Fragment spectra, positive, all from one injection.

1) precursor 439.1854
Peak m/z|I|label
70.065|22|C4H8N+
72.081|78|C4H10N+
84.081|27|C5H10N+
86.097|25|C5H12N+
110.071|13|
116.071|19|C5H10NO2+
137.060|30|C8H9O2+
201.055|81|C12H9O3+
233.092|11|C12H13N2O3+
242.175|13|
256.060|45|C14H10NO4+
265.084|10|C17H13O3+
291.065|15|C18H11O4+
297.111|12|C18H17O4+
298.106|18|C17H16NO4+
316.141|12|C17H20N2O4+•
323.091|81|C19H15O5+
324.094|12|
394.164|9|C23H24NO5+
422.159|76|C24H24NO6+
423.165|22|
439.185|100|precursor
ID: Ion C24H27N2O6+, likely [M+H]+ of C24H26N2O6; structure open. (p = 0.83). It comes off at 2.6 min.

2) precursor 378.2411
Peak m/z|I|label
67.055|12|C5H7+
69.070|15|C5H9+
70.065|16|C4H8N+
72.081|71|C4H10N+
81.070|27|C6H9+
84.081|21|C5H10N+
85.065|26|C5H9O+
86.097|100|C5H12N+
93.070|19|C7H9+
95.086|29|C7H11+
107.086|21|C8H11+
109.101|25|C8H13+
111.081|21|C7H11O+
119.085|13|C9H11+
120.081|31|C8H10N+
121.101|22|
123.117|13|C9H15+
135.116|15|C10H15+
185.165|66|C10H21N2O+
213.160|35|C11H21N2O2+
289.179|12|C18H25O3+
378.240|15|precursor
ID: [M+H]+ of C20H31N3O4; a weak lead is Val-Ile-Phe, CCC(C)C(NC(=O)C(N)C(C)C)C(=O)NC(Cc1ccccc1)C(=O)O or something close to it. (p = 0.52). It comes off at 2.6 min.

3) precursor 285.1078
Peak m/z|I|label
72.081|4|
81.070|4|C6H9+
84.081|9|
86.096|4|
95.086|4|
107.049|19|C7H7O+
119.086|4|C9H11+
121.028|5|C7H5O2+
121.065|29|C8H9O+
145.065|12|C10H9O+
147.081|32|C10H11O+
154.086|20|
168.102|5|
181.064|7|C13H9O+
194.117|4|
199.075|100|C13H11O2+
200.079|14|
239.106|11|
249.090|15|
249.148|4|
267.101|53|
268.104|10|
ID: Tentative composition C15H18NaO4+. Another ion of the same compound would help confirm this. (p = 0.75). It comes off at 2.6 min.

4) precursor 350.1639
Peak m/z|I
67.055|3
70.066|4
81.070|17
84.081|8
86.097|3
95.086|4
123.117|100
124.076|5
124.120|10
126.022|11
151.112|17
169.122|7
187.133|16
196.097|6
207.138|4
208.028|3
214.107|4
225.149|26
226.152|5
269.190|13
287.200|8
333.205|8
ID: Fragments with one fitting formula: 123.117 C9H15+, 84.081 C5H10N+, 81.070 C6H9+. No formula scored well. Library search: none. It comes off at 2.7 min.

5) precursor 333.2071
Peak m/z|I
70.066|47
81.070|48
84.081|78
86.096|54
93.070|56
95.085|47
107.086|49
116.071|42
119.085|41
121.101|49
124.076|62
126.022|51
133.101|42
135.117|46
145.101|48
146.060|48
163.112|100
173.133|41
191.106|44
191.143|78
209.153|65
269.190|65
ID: Fragments with one fitting formula: 173.133 C13H17+, 163.112 C11H15O+, 145.101 C11H13+, 135.117 C10H15+, 119.085 C9H11+, 116.071 C5H10NO2+, 107.086 C8H11+, 95.085 C7H11+, 93.070 C7H9+, 86.096 C5H12N+, 84.081 C5H10N+, 81.070 C6H9+, 70.066 C4H8N+. Often a marker: 86.096 (leucine or isoleucine immonium), 84.081 (lysine or pipecolate immonium), 70.066 (proline immonium); isomers are possible. No formula scored well. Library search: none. It comes off at 2.7 min.

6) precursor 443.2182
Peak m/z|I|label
70.066|42|C4H8N+
72.081|100|C4H10N+
84.081|48|C5H10N+
86.097|62|C5H12N+
95.049|28|C6H7O+
116.071|26|C5H10NO2+
120.081|20|C8H10N+
121.065|6|C8H9O+
130.086|7|C6H12NO2+
136.076|6|C8H10NO+
137.060|7|C8H9O2+
140.068|7|
163.075|13|C10H11O2+
180.103|6|C10H14NO2+
185.165|6|C10H21N2O+
234.149|6|C14H20NO2+
313.105|7|
319.139|14|
354.132|6|C20H20NO5+
425.208|22|C24H29N2O5+
426.203|15|
443.219|66|precursor
ID: Tentative composition C24H31N2O6+. (p = 0.66). It comes off at 2.7 min.

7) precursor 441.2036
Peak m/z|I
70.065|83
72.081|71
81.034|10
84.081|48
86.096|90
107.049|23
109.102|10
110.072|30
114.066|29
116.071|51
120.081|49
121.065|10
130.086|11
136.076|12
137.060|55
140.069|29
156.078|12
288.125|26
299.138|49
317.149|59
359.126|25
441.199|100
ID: Fragments with one fitting formula: 121.065 C8H9O+, 120.081 C8H10N+, 116.071 C5H10NO2+, 109.102 C8H13+, 86.096 C5H12N+, 84.081 C5H10N+, 81.034 C5H5O+, 72.081 C4H10N+, 70.065 C4H8N+. Often a marker: 120.081 (phenylalanine immonium), 86.096 (leucine or isoleucine immonium), 84.081 (lysine or pipecolate immonium); isomers are possible. No formula scored well. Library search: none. It comes off at 2.7 min.

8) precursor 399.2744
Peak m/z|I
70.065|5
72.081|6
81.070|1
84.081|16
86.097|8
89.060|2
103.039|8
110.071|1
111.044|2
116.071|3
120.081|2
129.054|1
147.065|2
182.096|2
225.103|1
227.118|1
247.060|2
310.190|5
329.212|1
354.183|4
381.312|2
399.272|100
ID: Fragments with one fitting formula: 120.081 C8H10N+, 116.071 C5H10NO2+, 103.039 C4H7O3+, 89.060 C4H9O2+, 86.097 C5H12N+, 84.081 C5H10N+, 81.070 C6H9+, 72.081 C4H10N+, 70.065 C4H8N+. Often a marker: 89.060 (polyethylene glycol unit), 86.097 (leucine or isoleucine immonium), 84.081 (lysine or pipecolate immonium); isomers are possible. No formula scored well. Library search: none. It comes off at 2.7 min.

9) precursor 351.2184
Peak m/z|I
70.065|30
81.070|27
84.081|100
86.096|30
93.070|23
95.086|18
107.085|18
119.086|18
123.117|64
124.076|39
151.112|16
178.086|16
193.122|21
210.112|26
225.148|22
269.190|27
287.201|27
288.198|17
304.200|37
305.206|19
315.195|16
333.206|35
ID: Fragments with one fitting formula: 123.117 C9H15+, 119.086 C9H11+, 107.085 C8H11+, 95.086 C7H11+, 93.070 C7H9+, 86.096 C5H12N+, 84.081 C5H10N+, 81.070 C6H9+, 70.065 C4H8N+. Often a marker: 86.096 (leucine or isoleucine immonium), 84.081 (lysine or pipecolate immonium), 70.065 (proline immonium); isomers are possible. Ranked ion formulas (unconfirmed): C21H27N4O+ (score 0.18, explains 77%). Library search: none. It comes off at 2.7 min.

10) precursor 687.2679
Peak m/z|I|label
70.066|10|C4H8N+
72.081|6|C4H10N+
84.081|4|C5H10N+
86.096|7|C5H12N+
116.071|5|C5H10NO2+
180.102|5|C10H14NO2+
299.138|4|
343.165|100|
344.170|19|
438.202|7|
439.207|6|
450.197|7|C32H24N3+
464.218|25|
465.222|11|
466.233|16|
467.239|8|
589.303|27|
590.306|14|
ID: Tentative composition C34H40N4NaO10+. Another ion of the same compound would help confirm this. (p = 0.55). It comes off at 2.7 min.

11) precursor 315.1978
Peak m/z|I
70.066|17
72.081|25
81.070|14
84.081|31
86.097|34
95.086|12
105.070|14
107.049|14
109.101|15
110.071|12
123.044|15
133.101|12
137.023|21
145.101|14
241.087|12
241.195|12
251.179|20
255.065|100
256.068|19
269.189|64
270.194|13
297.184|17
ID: Fragments with one fitting formula: 145.101 C11H13+, 110.071 C5H8N3+, 109.101 C8H13+, 107.049 C7H7O+, 105.070 C8H9+, 95.086 C7H11+, 86.097 C5H12N+, 84.081 C5H10N+, 81.070 C6H9+, 72.081 C4H10N+, 70.066 C4H8N+. Often a marker: 86.097 (leucine or isoleucine immonium), 84.081 (lysine or pipecolate immonium), 70.066 (proline immonium); isomers are possible. No formula scored well. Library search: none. It comes off at 2.7 min.

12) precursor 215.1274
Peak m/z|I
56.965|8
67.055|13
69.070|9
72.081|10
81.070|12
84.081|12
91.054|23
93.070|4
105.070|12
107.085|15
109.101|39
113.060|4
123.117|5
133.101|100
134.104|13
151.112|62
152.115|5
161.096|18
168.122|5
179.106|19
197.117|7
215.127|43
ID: Precursor loses 2 H2O to 179.106, 3 H2O to 161.096, CH2O2 + H2O to 151.112. Fragments with one fitting formula: 123.117 C9H15+, 109.101 C8H13+, 107.085 C8H11+, 84.081 C5H10N+, 81.070 C6H9+, 72.081 C4H10N+, 69.070 C5H9+, 67.055 C5H7+. No formula scored well. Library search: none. It comes off at 2.7 min.

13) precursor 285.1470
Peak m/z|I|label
70.066|7|
81.070|7|C6H9+
84.081|8|
101.060|7|C5H9O2+
105.070|9|C8H9+
107.049|12|C7H7O+
121.065|13|C8H9O+
130.065|13|
133.065|100|C9H9O+
133.101|7|
134.068|10|
145.065|9|C10H9O+
147.080|26|C10H11O+
154.086|13|
173.096|29|C12H13O+
184.112|29|
191.107|16|C12H15O2+
225.091|11|C15H13O2+
239.107|23|C16H15O2+
261.041|10|
267.101|11|
267.137|7|C18H19O2+
ID: Ion C18H21O3+, likely [M+H]+ of C18H20O3; structure open. (p = 0.81). It comes off at 2.7 min.
Chance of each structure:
CC1c2cc(CCCO)ccc2OC1c1ccc(O)cc1 as [M+H]+ (0.07)
Enterodiol, OCC(Cc1cccc(O)c1)C(CO)Cc1cccc(O)c1 as [M+H-H2O]+ (0.05)
something else (0.88)

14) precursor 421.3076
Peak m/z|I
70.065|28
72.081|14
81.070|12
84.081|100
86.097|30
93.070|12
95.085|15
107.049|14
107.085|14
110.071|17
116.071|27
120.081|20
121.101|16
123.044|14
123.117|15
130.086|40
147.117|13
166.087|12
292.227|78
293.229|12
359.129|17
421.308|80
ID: Fragments with one fitting formula: 147.117 C11H15+, 123.117 C9H15+, 120.081 C8H10N+, 116.071 C5H10NO2+, 107.085 C8H11+, 95.085 C7H11+, 93.070 C7H9+, 86.097 C5H12N+, 84.081 C5H10N+, 81.070 C6H9+, 72.081 C4H10N+, 70.065 C4H8N+. Often a marker: 120.081 (phenylalanine immonium), 86.097 (leucine or isoleucine immonium), 84.081 (lysine or pipecolate immonium); isomers are possible. Ranked ion formulas (unconfirmed): C24H41N2O4+ (score 0.14, explains 87%). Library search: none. It comes off at 2.7 min.

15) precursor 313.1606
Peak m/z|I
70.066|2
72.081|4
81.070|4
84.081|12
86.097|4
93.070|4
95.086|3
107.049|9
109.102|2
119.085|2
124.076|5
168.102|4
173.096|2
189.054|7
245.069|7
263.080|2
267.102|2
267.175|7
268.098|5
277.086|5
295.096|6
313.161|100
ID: Fragments with one fitting formula: 119.085 C9H11+, 109.102 C8H13+, 95.086 C7H11+, 93.070 C7H9+, 86.097 C5H12N+, 84.081 C5H10N+, 81.070 C6H9+, 72.081 C4H10N+, 70.066 C4H8N+. Often a marker: 86.097 (leucine or isoleucine immonium), 84.081 (lysine or pipecolate immonium), 70.066 (proline immonium); isomers are possible. No formula scored well. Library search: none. It comes off at 2.7 min.

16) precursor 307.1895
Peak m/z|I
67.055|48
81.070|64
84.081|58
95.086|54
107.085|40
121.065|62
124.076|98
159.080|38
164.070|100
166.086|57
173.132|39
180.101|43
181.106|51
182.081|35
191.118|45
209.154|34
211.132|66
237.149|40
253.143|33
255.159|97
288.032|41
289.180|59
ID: Precursor loses H2O to 289.180. Fragments with one fitting formula: 173.132 C13H17+, 107.085 C8H11+, 95.086 C7H11+, 84.081 C5H10N+, 81.070 C6H9+, 67.055 C5H7+. Often a marker: 84.081 (lysine or pipecolate immonium); isomers are possible. No formula scored well. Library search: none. It comes off at 2.7 min.

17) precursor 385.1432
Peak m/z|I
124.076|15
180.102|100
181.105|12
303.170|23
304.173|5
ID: No formula scored well. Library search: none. It comes off at 2.7 min.

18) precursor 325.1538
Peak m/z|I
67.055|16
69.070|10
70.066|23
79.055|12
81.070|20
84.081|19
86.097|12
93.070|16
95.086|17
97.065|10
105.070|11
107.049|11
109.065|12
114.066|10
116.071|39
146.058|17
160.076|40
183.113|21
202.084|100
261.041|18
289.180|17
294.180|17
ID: Fragments with one fitting formula: 116.071 C5H10NO2+, 105.070 C8H9+, 95.086 C7H11+, 93.070 C7H9+, 86.097 C5H12N+, 84.081 C5H10N+, 81.070 C6H9+, 79.055 C6H7+, 70.066 C4H8N+, 69.070 C5H9+, 67.055 C5H7+. Often a marker: 84.081 (lysine or pipecolate immonium), 70.066 (proline immonium); isomers are possible. No formula scored well. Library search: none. It comes off at 2.7 min.

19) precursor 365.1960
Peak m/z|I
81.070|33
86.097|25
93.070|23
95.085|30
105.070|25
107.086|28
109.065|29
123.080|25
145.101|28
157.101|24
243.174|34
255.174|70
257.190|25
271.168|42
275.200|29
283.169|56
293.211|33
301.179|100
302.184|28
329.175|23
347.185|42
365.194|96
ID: Precursor loses H2O to 347.185, 2 H2O to 329.175, CH2O2 + H2O to 301.179. Fragments with one fitting formula: 157.101 C12H13+, 145.101 C11H13+, 107.086 C8H11+, 105.070 C8H9+, 95.085 C7H11+, 93.070 C7H9+, 86.097 C5H12N+, 81.070 C6H9+. Often a marker: 86.097 (leucine or isoleucine immonium); isomers are possible. Ranked ion formulas (unconfirmed): C21H25N4O2+ (score 0.17, explains 91%). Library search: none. It comes off at 2.7 min.

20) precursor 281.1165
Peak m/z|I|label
107.049|84|C7H7O+
108.052|6|
133.065|29|C9H9O+
134.068|3|
145.065|15|C10H9O+
159.081|4|C11H11O+
161.060|20|C10H9O2+
187.075|29|C12H11O2+
188.079|5|
198.044|3|
235.112|3|
237.091|3|
239.107|9|C16H15O2+
263.106|25|C18H15O2+
264.110|5|
281.117|100|precursor
ID: Composition C18H17O3+; not identified further. (p = 1.00). It comes off at 2.7 min.
Chance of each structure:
Enterolactone, O=C1OCC(Cc2cccc(O)c2)C1Cc1cccc(O)c1 as [M+H-H2O]+ (0.24)
O=CC(=Cc1ccc(O)cc1)CC=Cc1ccc(O)cc1 as [M+H]+ (0.09)
something else (0.67)

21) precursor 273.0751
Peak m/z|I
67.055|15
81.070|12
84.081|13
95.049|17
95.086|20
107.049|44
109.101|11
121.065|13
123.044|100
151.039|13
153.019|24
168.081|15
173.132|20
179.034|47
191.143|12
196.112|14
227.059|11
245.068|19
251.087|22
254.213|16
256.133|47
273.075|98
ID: Fragments with one fitting formula: 95.086 C7H11+, 84.081 C5H10N+, 81.070 C6H9+, 67.055 C5H7+. No formula scored well. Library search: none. It comes off at 2.8 min.

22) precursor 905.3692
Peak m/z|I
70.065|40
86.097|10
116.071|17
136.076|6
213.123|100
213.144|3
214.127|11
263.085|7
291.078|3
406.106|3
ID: Fragments with one fitting formula: 116.071 C5H10NO2+, 86.097 C5H12N+, 70.065 C4H8N+. Often a marker: 70.065 (proline immonium); isomers are possible. No formula scored well. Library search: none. It comes off at 2.8 min.

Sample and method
Organism: Mus musculus
Acquired on: Q Exactive
Study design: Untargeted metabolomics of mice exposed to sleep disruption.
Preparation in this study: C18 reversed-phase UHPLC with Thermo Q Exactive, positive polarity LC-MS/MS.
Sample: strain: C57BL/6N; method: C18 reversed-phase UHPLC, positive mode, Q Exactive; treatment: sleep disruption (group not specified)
Study: ONR MouseStudy
